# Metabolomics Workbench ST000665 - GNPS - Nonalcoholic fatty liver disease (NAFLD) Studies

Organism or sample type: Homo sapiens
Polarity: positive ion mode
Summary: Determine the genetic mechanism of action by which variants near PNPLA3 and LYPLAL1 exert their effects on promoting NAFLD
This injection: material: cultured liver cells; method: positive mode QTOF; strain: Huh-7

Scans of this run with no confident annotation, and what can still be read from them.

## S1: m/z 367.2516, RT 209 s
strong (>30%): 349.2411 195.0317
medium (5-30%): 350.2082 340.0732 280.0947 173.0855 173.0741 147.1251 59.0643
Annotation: Mass differences fit H2O to 349.2411. Small ions: 147.1251 C5H15N4O+. Candidate ion formulas, none certain: C19H35N4OS+ 0.39.

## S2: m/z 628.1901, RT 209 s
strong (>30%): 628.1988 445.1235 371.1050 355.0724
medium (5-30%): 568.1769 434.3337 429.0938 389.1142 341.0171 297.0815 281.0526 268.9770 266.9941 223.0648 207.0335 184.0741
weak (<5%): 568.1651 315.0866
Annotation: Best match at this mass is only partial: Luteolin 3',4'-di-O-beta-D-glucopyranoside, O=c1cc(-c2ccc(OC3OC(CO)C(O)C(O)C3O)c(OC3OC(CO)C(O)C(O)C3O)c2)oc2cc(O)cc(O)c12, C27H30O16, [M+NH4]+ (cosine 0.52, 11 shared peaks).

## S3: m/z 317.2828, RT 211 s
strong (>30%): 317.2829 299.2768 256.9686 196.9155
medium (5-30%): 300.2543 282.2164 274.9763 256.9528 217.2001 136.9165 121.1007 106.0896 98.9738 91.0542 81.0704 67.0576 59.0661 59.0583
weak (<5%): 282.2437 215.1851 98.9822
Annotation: Small ions: 121.1007 C9H13+, 91.0542 C7H7+, 81.0704 C6H9+.
